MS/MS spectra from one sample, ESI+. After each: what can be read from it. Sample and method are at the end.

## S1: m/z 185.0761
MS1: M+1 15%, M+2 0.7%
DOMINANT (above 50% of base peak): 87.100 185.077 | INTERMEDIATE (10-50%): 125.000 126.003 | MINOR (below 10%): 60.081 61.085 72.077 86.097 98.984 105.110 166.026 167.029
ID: Composition C5H15NO4P+; not identified further. The selected precursor is its M+1 isotope peak. It comes off at 470 s. CE 35.

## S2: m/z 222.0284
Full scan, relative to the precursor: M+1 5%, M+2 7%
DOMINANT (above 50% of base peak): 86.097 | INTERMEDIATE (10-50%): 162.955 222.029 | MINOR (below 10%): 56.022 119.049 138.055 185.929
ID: Tentative composition C5H14KNO4P+. It comes off at 470 s. CE 35.
Candidates for C5H14NO4P [M+K]+, with the chance of each: 18% Phosphocholine, C[N+](C)(C)CCOP(=O)([O-])O | 82% none of these
Assigned peaks: 86.097 = C5H12N+ | 162.955 = C2H5KO4P+ loss of C3H9N | 222.029 = C5H14KNO4P+ (precursor)

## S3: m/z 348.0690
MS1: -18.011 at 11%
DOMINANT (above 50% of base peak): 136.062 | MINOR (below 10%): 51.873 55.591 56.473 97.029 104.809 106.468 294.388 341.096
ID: Likely formula C10H14N5O7P ([M+H]+, ion C10H15N5O7P+). It comes off at 474 s. CE 35.
Candidates for C10H14N5O7P [M+H]+, with the chance of each: 44% adenosine 5'-monophosphate, Nc1ncnc2c1ncn2C1OC(COP(=O)(O)O)C(O)C1O | 9% 2'-Adenylic acid, Nc1ncnc2c1ncn2C1OC(CO)C(O)C1OP(=O)(O)O | 4% 7-(5-O-phosphono-ribofuranosyl)-7H-purin-2-amine, N=c1nc2ncn(C3OC(COP(=O)(O)O)C(O)C3O)c2c[nH]1 | 3% 3'-AMP, Nc1ncnc2c1ncn2C1OC(CO)C(OP(=O)(O)O)C1O | 40% none of these
Assigned peaks: 97.029 = C5H5O2+ | 136.062 = C5H6N5+

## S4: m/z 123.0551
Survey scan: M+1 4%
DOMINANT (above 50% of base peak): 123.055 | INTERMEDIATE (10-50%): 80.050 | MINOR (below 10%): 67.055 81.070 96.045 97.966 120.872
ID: Tentatively Nicotinamide, NC(=O)c1cccnc1 or a related isomer (C6H6N2O, [M+H]+). Likely class: Pyridines and derivatives. It comes off at 477 s. CE 35.
Candidates for C6H6N2O [M+H]+, with the chance of each: 24% Nicotinamide, NC(=O)c1cccnc1 | 19% Isonicotinamide, NC(=O)c1ccncc1 | 57% none of these
Assigned peaks: 67.055 = C5H7+ loss of CN2O | 80.050 = C5H6N+ loss of HNCO | 96.045 = C5H6NO+ loss of HCN | 123.055 = C6H7N2O+ (precursor)

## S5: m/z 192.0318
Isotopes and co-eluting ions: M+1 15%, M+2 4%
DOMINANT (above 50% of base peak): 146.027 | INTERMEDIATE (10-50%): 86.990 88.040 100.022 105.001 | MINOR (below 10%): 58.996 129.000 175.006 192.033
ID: [M+H]+ of C6H9NO4S; best candidate, uncertain: 2-methyl-1,3-thiazolidine-2,4-dicarboxylic acid, CC1(C(=O)O)NC(C(=O)O)CS1. Likely class: Carboxylic acids and derivatives. It comes off at 477 s. CE 35.
Candidates for C6H9NO4S [M+H]+, with the chance of each: 50% 2-methyl-1,3-thiazolidine-2,4-dicarboxylic acid, CC1(C(=O)O)NC(C(=O)O)CS1 | 8% 2-(carboxymethyl)-1,3-thiazolidine-4-carboxylic acid, O=C(O)CC1NC(C(=O)O)CS1 | 5% 2-methyl-1,3-thiazolidine-2,5-dicarboxylic acid, CC1(C(=O)O)NCC(C(=O)O)S1 | 4% thiomorpholine-3,5-dicarboxylic acid, O=C(O)C1CSCC(C(=O)O)N1 | 33% none of these
Assigned peaks: 58.996 = C2H3S+ | 86.990 = C3H3OS+ | 88.040 = C3H6NO2+ | 100.022 = C4H6NS+ loss of C2H4O4 | 105.001 = C3H5O2S+ loss of C3H5NO2 | 146.027 = C5H8NO2S+ loss of CH2O2 | 192.033 = C6H10NO4S+ (precursor)

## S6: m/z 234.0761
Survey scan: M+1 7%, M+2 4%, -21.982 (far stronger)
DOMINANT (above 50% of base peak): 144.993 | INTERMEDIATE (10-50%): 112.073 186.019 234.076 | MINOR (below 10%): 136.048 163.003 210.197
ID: [M+Na]+ of C7H17NO4S; best candidate, uncertain: C[N+](C)(CCO)CCCS(=O)(=O)[O-]. It comes off at 480 s. CE 35.
Candidates for C7H17NO4S [M+Na]+, with the chance of each: 53% C[N+](C)(CCO)CCCS(=O)(=O)[O-] | 47% none of these
Assigned peaks: 112.073 = C4H11NNaO+ | 144.993 = C3H6NaO3S+ loss of C4H11NO | 234.076 = C7H17NNaO4S+ (precursor)

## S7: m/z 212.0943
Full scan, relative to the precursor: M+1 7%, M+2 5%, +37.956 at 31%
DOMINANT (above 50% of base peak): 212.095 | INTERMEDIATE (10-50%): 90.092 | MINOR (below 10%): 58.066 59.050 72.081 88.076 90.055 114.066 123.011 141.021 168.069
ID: Composition C7H18NO4S+; not identified further. Likely class: Organic sulfonic acids and derivatives. It comes off at 483 s. CE 35.
Candidates for C7H17NO4S [M+H]+, with the chance of each: 30% C[N+](C)(CCO)CCCS(=O)(=O)[O-] | 70% none of these
Assigned peaks: 58.066 = C3H8N+ | 59.050 = C3H7O+ | 72.081 = C4H10N+ | 88.076 = C4H10NO+ | 90.055 = C3H8NO2+ | 90.092 = C4H12NO+ | 123.011 = C3H7O3S+ loss of C4H11NO | 141.021 = C3H9O4S+ loss of C4H9N | 168.069 = C5H14NO3S+ loss of C2H4O | 212.095 = C7H18NO4S+ (precursor)

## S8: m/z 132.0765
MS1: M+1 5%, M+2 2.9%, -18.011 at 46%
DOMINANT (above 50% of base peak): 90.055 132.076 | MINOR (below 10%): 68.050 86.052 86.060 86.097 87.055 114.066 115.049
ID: [M+H]+ of C4H9N3O2, probably Creatine, CN(CC(=O)O)C(=N)N. It comes off at 490 s. CE 35.
Candidates for C4H9N3O2 [M+H]+, with the chance of each: 88% Creatine, CN(CC(=O)O)C(=N)N | 12% none of these
Assigned peaks: 90.055 = C3H8NO2+ loss of CH2N2 | 132.076 = C4H10N3O2+ (precursor)

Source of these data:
Organism: Mus musculus
Acquired on: Thermo Q Exactive Orbitrap
Preparation in this study: Tissue homogenized in cold 80% methanol, dried, reconstituted in 50% acetonitrile; HILIC (ZIC-pHILIC) on Vanquish UHPLC with Q Exactive, polarity switching, 13C-glucose tracing.
Sample metadata: genotype: wild type; material: placenta; method: HILIC, polarity switching, 13C-glucose tracing; chromatography: HILIC; SeQuant ZIC-HILIC (150 x 2.1mm,5um)
Title: Atlas of fetal metabolism during mid-to-late gestation and diabetic pregnancy. Dynamic Labelling experiment.
